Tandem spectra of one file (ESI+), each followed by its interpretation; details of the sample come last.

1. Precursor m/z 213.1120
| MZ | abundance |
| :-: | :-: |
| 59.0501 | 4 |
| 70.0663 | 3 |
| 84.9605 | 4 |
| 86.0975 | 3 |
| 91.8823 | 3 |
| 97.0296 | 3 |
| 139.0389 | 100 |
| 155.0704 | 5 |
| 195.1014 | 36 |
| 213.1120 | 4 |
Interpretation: C11H17O4+; most likely C11H16O4 as [M+H]+. No structure assigned. Confidence 0.80. RT = 15.1 min.
Annotated peaks: 213.1120: C11H17O4+ precursor | 195.1014: C11H15O3+ (H2O lost) | 155.0704: C8H11O3+ (C3H6O lost) | 139.0389: C7H7O3+ (C4H10O lost)

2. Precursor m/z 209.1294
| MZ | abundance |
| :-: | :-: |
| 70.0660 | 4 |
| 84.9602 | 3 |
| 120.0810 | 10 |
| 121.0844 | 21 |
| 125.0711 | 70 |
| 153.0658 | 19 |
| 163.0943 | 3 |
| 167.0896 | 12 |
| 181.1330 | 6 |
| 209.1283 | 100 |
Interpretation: Tentative composition C11H17N2O2+. Confidence 0.63. RT = 15.4 min.
Annotated peaks: 209.1283: C11H17N2O2+ precursor | 181.1330: C10H17N2O+ (CO lost) | 153.0658: C7H9N2O2+ (C4H8 lost) | 125.0711: C6H9N2O+ (C5H8O lost) | 120.0810: C8H10N+ (C3H7NO2 lost) | 70.0660: C4H8N+

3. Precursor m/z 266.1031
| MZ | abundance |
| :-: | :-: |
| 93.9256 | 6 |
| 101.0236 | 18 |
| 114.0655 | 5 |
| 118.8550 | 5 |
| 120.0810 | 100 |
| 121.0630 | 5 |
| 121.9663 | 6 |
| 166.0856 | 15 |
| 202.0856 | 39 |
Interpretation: Tentatively N-succinyl-phenylalanine, O=C(O)CCC(=O)NC(Cc1ccccc1)C(=O)O (C13H15NO5, [M+H]+). Likely class: Carboxylic acids and derivatives. Confidence 0.61. RT = 15.5 min.
Annotated peaks: 202.0856: C12H12NO2+ (CH2O2 + H2O lost) | 166.0856: C9H12NO2+ | 120.0810: C8H10N+ | 101.0236: C4H5O3+
Structure candidates for C13H15NO5 [M+H]+, most likely first: N-succinyl-phenylalanine, O=C(O)CCC(=O)NC(Cc1ccccc1)C(=O)O 61% | something else 39%

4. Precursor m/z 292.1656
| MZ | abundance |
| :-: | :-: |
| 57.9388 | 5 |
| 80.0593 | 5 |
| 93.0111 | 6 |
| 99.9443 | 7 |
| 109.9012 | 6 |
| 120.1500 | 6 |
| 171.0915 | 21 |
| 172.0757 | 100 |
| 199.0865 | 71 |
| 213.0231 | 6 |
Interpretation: Low-mass fragments fit 171.0915 C11H11N2+. Tentative formulas, best first: C15H22N3O3+ 0.09. RT = 15.8 min

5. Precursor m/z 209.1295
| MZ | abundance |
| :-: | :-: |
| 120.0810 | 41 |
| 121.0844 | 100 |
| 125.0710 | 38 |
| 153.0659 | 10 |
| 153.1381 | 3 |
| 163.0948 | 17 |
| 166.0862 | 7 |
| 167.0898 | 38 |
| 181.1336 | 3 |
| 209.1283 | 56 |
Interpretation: Tentative composition C11H17N2O2+. Much of the strong signal is not assigned to this ion. RT = 16.0 min

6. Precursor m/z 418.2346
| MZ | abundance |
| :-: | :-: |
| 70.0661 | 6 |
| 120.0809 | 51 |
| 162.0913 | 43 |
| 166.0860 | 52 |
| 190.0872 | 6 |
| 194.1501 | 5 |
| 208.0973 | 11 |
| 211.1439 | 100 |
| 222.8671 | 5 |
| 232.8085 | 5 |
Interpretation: C22H32N3O5+; most likely C22H31N3O5 as [M+H]+. No structure assigned. Confidence 0.85. RT = 16.1 min.
Annotated peaks: 211.1439: C11H19N2O2+ | 208.0973: C11H14NO3+ | 194.1501: C7H20N3O3+ | 190.0872: C11H12NO2+ | 166.0860: C9H12NO2+ | 162.0913: C10H12NO+ | 120.0809: C8H10N+ | 70.0661: C4H8N+

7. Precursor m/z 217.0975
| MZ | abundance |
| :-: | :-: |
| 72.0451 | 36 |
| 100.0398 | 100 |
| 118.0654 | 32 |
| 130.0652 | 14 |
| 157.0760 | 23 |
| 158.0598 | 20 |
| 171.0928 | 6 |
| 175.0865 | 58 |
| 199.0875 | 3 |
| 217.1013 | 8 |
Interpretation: Tentatively N-Acetyl-beta-oxotryptamine, CC(=O)NCC(=O)c1c[nH]c2ccccc12 (C12H12N2O2, [M+H]+). Likely class: Indoles and derivatives. Confidence 0.69. RT = 16.2 min.
Annotated peaks: 175.0865: C10H11N2O+ (C2H2O lost) | 171.0928: C11H11N2+ (CH2O2 lost) | 158.0598: C10H8NO+ (C2H5NO lost) | 157.0760: C10H9N2+ (C2H4O2 lost) | 130.0652: C9H8N+ (C3H5NO2 lost) | 118.0654: C8H8N+ (C4H5NO2 lost) | 100.0398: C4H6NO2+ | 72.0451: C3H6NO+
Structure candidates for C12H12N2O2 [M+H]+, most likely first: N-Acetyl-beta-oxotryptamine, CC(=O)NCC(=O)c1c[nH]c2ccccc12 69% | N-[(1S)-1-(1H-indol-3-yl)-2-oxoethyl]acetamide, CC(=O)NC(C=O)c1c[nH]c2ccccc12 4% | something else 27%

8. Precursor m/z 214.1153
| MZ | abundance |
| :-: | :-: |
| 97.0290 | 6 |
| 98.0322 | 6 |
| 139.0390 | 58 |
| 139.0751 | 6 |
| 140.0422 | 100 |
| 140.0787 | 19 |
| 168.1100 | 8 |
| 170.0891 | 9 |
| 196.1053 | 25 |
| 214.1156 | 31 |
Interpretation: Composition C11H17O4+; not identified further. What was isolated is the M+1 isotope of that ion. RT = 16.4 min

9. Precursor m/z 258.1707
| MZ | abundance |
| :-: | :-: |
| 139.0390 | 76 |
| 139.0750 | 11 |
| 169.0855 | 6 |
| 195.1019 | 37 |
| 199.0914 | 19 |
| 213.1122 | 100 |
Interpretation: C13H24NO4+; most likely C13H20O4 as [M+NH4]+. No structure assigned. Confidence 0.72. RT = 16.5 min.
Annotated peaks: 213.1122: C11H17O4+ (C2H7N lost) | 195.1019: C11H15O3+ (C2H9NO lost) | 169.0855: C9H13O3+ (C4H11NO lost) | 139.0750: C8H11O2+ | 139.0390: C7H7O3+

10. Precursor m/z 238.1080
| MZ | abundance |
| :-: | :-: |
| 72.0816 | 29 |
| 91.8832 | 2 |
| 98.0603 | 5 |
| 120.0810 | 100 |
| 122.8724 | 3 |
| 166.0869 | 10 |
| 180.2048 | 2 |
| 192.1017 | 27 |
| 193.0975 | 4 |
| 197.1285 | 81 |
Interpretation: Tentatively N-lactoyl-phenylalanine, CC(O)C(=O)NC(Cc1ccccc1)C(=O)O or a related isomer (C12H15NO4, [M+H]+). Likely class: Carboxylic acids and derivatives. Confidence 0.50. RT = 16.5 min.
Annotated peaks: 192.1017: C11H14NO2+ (CH2O2 lost) | 166.0869: C9H12NO2+ (C3H4O2 lost) | 120.0810: C8H10N+ | 98.0603: C5H8NO+ | 72.0816: C4H10N+
Structure candidates for C12H15NO4 [M+H]+, most likely first: N-lactoyl-phenylalanine, CC(O)C(=O)NC(Cc1ccccc1)C(=O)O 17% | 3-hydroxypropionyl phenylalanine, O=C(CCO)NC(Cc1ccccc1)C(=O)O 4% | something else 79%

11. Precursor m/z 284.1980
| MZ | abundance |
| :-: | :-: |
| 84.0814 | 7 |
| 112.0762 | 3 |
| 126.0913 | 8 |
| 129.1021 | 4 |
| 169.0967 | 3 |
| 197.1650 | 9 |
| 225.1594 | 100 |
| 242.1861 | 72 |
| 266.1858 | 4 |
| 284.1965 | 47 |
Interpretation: C14H26N3O3+; most likely C14H25N3O3 as [M+H]+. No structure assigned. Confidence 0.73. RT = 16.6 min.
Annotated peaks: 284.1965: C14H26N3O3+ precursor | 242.1861: C12H24N3O2+ (C2H2O lost) | 225.1594: C12H21N2O2+ (C2H5NO lost) | 197.1650: C11H21N2O+ (C3H5NO2 lost) | 126.0913: C7H12NO+ | 84.0814: C5H10N+
Structure candidates for C14H25N3O3 [M+H]+, most likely first: CC(=O)NCCCCC1NC(=O)C(CC(C)C)NC1=O (in silico) 13% | something else 87%

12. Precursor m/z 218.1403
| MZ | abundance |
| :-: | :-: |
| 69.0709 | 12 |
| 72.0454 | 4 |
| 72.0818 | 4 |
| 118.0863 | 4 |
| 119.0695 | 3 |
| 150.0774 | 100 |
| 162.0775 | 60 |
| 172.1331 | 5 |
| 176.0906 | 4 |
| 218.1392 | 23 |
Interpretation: C11H16N5+; most likely C11H15N5 as [M+H]+. No structure assigned. This scan alone may not settle the call. Confidence 0.88. RT = 16.8 min.
Annotated peaks: 218.1392: C11H16N5+ precursor | 162.0775: C7H8N5+ (C4H8 lost) | 150.0774: C6H8N5+ (C5H8 lost) | 72.0818: C4H10N+ | 69.0709: C5H9+
Structure candidates for C11H15N5 [M+H]+, most likely first: 9-methyl-N-(3-methylbut-2-enyl)purin-6-amine, CC(C)=CCNc1ncnc2c1ncn2C 31% | CC(C)=CCNc1ncnc2c1cnn2C 14% | N-methyl-N-(3-methylbut-2-enyl)-7H-purin-6-amine, CC(C)=CCN(C)c1ncnc2nc[nH]c12 3% | something else 52%

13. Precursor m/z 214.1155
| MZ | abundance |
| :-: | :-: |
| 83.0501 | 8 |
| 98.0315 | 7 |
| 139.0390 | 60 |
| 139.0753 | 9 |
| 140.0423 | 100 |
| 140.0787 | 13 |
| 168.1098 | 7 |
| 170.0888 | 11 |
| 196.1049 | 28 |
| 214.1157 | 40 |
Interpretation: Tentative composition C11H17O4+. What was isolated is the M+1 isotope of that ion. RT = 16.8 min

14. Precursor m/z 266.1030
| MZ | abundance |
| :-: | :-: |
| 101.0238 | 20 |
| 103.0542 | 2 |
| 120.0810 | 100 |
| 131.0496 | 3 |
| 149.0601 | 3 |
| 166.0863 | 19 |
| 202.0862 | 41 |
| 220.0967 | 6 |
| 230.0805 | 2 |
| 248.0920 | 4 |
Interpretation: [M+H]+ of C13H15NO5, probably N-succinyl-phenylalanine, O=C(O)CCC(=O)NC(Cc1ccccc1)C(=O)O. Confidence 0.74. RT = 17.5 min.
Annotated peaks: 248.0920: C13H14NO4+ (H2O lost) | 220.0967: C12H14NO3+ (CH2O2 lost) | 202.0862: C12H12NO2+ (CH2O2 + H2O lost) | 166.0863: C9H12NO2+ (*NC(Cc1ccccc1)C(=O)O) | 120.0810: C8H10N+ phenylalanine immonium | 101.0238: C4H5O3+ (*C(=O)CCC(=O)O)
Structure candidates for C13H15NO5 [M+H]+, most likely first: N-succinyl-phenylalanine, O=C(O)CCC(=O)NC(Cc1ccccc1)C(=O)O 74% | something else 26%

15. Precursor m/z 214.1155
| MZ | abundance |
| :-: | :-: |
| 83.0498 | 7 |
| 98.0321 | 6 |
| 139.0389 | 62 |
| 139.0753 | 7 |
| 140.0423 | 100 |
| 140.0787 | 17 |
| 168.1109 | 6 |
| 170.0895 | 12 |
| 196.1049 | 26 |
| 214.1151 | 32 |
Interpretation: Tentative composition C11H17O4+. What was isolated is the M+1 isotope of that ion. RT = 17.5 min

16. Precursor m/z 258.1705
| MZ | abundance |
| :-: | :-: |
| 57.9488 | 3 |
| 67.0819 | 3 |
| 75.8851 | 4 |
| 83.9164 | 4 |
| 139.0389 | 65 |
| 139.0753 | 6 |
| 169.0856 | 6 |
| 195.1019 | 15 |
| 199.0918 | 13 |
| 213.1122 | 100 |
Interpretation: C13H24NO4+; most likely C13H20O4 as [M+NH4]+. No structure assigned. Confidence 0.72. RT = 17.8 min.
Annotated peaks: 213.1122: C11H17O4+ (C2H7N lost) | 195.1019: C11H15O3+ (C2H9NO lost) | 169.0856: C9H13O3+ (C4H11NO lost) | 139.0753: C8H11O2+ | 139.0389: C7H7O3+

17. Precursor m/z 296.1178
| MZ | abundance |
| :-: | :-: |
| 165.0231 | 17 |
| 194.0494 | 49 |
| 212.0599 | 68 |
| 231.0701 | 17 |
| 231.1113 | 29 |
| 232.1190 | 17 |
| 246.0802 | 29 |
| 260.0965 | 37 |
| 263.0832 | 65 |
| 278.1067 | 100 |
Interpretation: Tentative composition C12H18N5O2S+. Confidence 0.81. RT = 17.8 min.
Annotated peaks: 278.1067: C12H16N5OS+ (H2O lost) | 263.0832: C11H13N5OS+• | 260.0965: C12H14N5S+ (2 H2O lost) | 246.0802: C11H12N5S+ (CH6O2 lost) | 232.1190: C11H14N5O+ (CH4OS lost) | 231.1113: C11H13N5O+• | 231.0701: C11H11N4S+ (CH7NO2 lost) | 212.0599: C7H10N5OS+ (C5H8O lost) | 194.0494: C7H8N5S+ | 165.0231: C6H5N4S+

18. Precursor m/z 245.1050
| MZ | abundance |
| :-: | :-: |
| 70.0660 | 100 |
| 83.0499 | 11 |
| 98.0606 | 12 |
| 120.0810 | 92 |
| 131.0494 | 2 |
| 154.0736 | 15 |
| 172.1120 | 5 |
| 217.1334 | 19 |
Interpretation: Low-mass fragments fit 120.0810 C8H10N+, 98.0606 C5H8NO+. RT = 17.8 min

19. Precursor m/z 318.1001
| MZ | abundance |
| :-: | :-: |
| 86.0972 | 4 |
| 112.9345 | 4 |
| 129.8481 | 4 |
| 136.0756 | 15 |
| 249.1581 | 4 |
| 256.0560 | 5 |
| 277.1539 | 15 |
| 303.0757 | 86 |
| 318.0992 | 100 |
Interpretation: Tentative composition C12H17N5NaO2S+. This ion alone may not settle the call. Confidence 0.80. RT = 17.9 min.
Annotated peaks: 318.0992: C12H17N5NaO2S+ precursor | 303.0757: C11H14N5NaO2S+• | 136.0756: C8H10NO+ | 86.0972: C5H12N+

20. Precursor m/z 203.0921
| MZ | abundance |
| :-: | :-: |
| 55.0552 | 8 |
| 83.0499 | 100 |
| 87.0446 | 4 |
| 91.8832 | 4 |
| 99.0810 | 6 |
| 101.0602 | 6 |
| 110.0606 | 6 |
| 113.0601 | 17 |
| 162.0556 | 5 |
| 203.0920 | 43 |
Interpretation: C9H15O5+; most likely C9H14O5 as [M+H]+. No structure assigned. Likely class: Carboxylic acids and derivatives. Confidence 0.72. RT = 17.9 min.
Annotated peaks: 203.0920: C9H15O5+ precursor | 113.0601: C6H9O2+ (C3H6O3 lost) | 101.0602: C5H9O2+ | 99.0810: C6H11O+ | 87.0446: C4H7O2+ | 83.0499: C5H7O+ | 55.0552: C4H7+
Structure candidates, most likely first: CC(=O)OCC12COC(C)(OC1)OC2 as [M+H]+ 14% | [3-(acetyloxymethyl)oxetan-3-yl]methyl acetate, CC(=O)OCC1(COC(C)=O)COC1 as [M+H]+ 14% | CC(=O)OCC(CO)(CO)COC(C)=O as [M+H-H2O]+ 10% | something else 62%

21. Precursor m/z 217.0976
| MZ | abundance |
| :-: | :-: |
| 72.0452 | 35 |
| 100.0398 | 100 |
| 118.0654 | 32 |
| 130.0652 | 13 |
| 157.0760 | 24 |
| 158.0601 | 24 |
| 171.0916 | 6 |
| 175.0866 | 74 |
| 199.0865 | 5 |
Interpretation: Tentatively N-Acetyl-beta-oxotryptamine, CC(=O)NCC(=O)c1c[nH]c2ccccc12 or a related isomer (C12H12N2O2, [M+H]+). Likely class: Indoles and derivatives. Confidence 0.52. RT = 18.0 min.
Annotated peaks: 199.0865: C12H11N2O+ (H2O lost) | 175.0866: C10H11N2O+ (C2H2O lost) | 171.0916: C11H11N2+ (CH2O2 lost) | 158.0601: C10H8NO+ (C2H5NO lost) | 157.0760: C10H9N2+ (C2H4O2 lost) | 130.0652: C9H8N+ (C3H5NO2 lost) | 118.0654: C8H8N+ (C4H5NO2 lost) | 100.0398: C4H6NO2+ | 72.0452: C3H6NO+
Structure candidates for C12H12N2O2 [M+H]+, most likely first: N-Acetyl-beta-oxotryptamine, CC(=O)NCC(=O)c1c[nH]c2ccccc12 50% | something else 50%

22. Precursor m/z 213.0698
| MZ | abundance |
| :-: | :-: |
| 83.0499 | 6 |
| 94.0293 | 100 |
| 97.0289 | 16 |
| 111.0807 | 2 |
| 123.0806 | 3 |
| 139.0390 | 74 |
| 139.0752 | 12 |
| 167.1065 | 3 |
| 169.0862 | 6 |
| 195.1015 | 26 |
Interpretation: Low-mass fragments fit 97.0289 C5H5O2+, 94.0293 C5H4NO+. RT = 18.1 min

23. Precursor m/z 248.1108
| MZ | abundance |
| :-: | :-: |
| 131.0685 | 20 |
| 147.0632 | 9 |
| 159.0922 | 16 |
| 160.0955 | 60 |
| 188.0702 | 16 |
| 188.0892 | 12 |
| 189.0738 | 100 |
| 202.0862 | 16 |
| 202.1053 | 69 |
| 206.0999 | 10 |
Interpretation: Mass differences fit C2H2O to 206.0999, CH2O2 to 202.1053, C2H4O2 to 188.0892. RT = 18.2 min

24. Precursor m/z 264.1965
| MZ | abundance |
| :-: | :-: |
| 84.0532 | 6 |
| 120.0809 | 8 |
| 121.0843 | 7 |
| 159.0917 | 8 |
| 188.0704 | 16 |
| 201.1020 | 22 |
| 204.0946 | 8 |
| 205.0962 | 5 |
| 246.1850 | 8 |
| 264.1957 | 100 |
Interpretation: Tentative composition C16H26NO2+. RT = 18.3 min

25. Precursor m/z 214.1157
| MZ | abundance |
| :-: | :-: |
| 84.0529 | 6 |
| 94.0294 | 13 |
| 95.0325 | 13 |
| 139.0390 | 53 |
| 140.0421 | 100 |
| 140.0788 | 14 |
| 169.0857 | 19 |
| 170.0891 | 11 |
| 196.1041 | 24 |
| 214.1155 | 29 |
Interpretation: Composition C11H17O4+; not identified further. What was isolated is the M+1 isotope of that ion. RT = 18.4 min

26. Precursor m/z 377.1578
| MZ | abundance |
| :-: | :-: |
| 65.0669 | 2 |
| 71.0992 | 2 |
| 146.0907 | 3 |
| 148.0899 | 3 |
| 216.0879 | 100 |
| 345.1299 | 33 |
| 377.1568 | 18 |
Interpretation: Tentative composition C16H21N6O5+. This scan alone may not settle the call. Confidence 0.71. RT = 18.7 min.
Annotated peaks: 377.1568: C16H21N6O5+ precursor | 345.1299: C15H17N6O4+ (CH4O lost)
Structure candidates for C16H20N6O5 [M+H]+, most likely first: COC(=O)NC(CCc1c(C)nc2n(C)c3nc[nH]c3c(=O)n12)C(=O)OC 29% | something else 71%

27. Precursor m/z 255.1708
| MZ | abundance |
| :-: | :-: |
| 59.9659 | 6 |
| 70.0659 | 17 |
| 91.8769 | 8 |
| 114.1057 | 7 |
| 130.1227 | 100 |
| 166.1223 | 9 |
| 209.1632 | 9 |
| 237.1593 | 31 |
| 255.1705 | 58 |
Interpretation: C13H23N2O3+; most likely C13H22N2O3 as [M+H]+. No structure assigned. Confidence 0.76. RT = 18.7 min.
Annotated peaks: 255.1705: C13H23N2O3+ precursor | 237.1593: C13H21N2O2+ (H2O lost) | 166.1223: C10H16NO+ (C3H7NO2 lost) | 130.1227: C7H16NO+ | 70.0659: C4H8N+

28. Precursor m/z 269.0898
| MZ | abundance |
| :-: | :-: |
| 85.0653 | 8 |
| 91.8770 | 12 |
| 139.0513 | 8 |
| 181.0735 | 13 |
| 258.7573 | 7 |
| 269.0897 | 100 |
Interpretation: [M+Na]+ of C13H14N2O3, probably N-Acetyltryptophan, CC(=O)NC(Cc1c[nH]c2ccccc12)C(=O)O. This ion alone may not settle the call. Confidence 0.81. RT = 19.2 min.
Annotated peaks: 269.0897: C13H14N2NaO3+ precursor | 181.0735: C10H10N2Na+ (C3H4O3 lost) | 85.0653: C5H9O+

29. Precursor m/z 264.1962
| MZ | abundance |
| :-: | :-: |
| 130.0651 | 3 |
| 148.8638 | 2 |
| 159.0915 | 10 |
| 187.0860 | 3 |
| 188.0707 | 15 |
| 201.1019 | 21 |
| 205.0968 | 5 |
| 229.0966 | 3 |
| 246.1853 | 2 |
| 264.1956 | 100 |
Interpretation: Tentative composition C16H26NO2+. RT = 19.3 min

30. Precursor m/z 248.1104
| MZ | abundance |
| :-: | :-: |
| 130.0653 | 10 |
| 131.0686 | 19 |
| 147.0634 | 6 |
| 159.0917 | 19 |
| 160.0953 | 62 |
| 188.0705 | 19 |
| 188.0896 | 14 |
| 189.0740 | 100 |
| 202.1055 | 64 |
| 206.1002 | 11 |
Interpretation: Mass differences fit C2H2O to 206.1002, CH2O2 to 202.1055, C2H4O2 to 188.0896. Low-mass fragments fit 130.0653 C9H8N+. RT = 19.3 min

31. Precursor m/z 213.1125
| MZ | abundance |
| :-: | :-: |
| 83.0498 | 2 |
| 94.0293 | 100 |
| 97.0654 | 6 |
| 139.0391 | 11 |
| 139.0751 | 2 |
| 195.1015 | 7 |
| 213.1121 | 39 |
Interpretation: Tentative composition C11H17O4+. Much of the strong signal is not assigned to this ion. RT = 19.4 min

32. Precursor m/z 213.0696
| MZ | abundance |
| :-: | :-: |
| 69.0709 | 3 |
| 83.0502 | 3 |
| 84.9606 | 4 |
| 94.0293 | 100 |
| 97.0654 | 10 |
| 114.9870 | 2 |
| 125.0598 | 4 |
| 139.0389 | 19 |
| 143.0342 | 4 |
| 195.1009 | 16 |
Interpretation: Low-mass fragments fit 94.0293 C5H4NO+. RT = 19.8 min

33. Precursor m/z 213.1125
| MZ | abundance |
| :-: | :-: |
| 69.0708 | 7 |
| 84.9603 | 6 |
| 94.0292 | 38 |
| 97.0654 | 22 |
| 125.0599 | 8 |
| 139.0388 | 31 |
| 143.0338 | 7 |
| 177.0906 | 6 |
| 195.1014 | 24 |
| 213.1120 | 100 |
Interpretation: Mass differences fit H2O to 195.1014, 2 H2O to 177.0906. Low-mass fragments fit 143.0338 C6H7O4+, 139.0388 C7H7O3+, 125.0599 C7H9O2+, 97.0654 C6H9O+. RT = 19.9 min

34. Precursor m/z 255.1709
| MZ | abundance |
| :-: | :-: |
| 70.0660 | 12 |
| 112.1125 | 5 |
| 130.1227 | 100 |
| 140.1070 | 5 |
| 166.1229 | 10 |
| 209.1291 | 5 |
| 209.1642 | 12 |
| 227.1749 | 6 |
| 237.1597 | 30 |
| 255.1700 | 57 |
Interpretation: C13H23N2O3+; most likely C13H22N2O3 as [M+H]+. No structure assigned. Likely class: Carboxylic acids and derivatives. Confidence 0.78. RT = 20.0 min.
Annotated peaks: 255.1700: C13H23N2O3+ precursor | 237.1597: C13H21N2O2+ (H2O lost) | 227.1749: C12H23N2O2+ (CO lost) | 209.1642: C12H21N2O+ (CH2O2 lost) | 209.1291: C11H17N2O2+ (C2H6O lost) | 166.1229: C10H16NO+ (C3H7NO2 lost) | 140.1070: C8H14NO+ | 130.1227: C7H16NO+ | 112.1125: C7H14N+ | 70.0660: C4H8N+

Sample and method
Organism: Streptomyces coelicolor
Acquired on: Diones UltiMate 3000
Preparation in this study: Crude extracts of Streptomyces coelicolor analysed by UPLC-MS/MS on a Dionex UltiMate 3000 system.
Data set: Streptomyces data August 2019
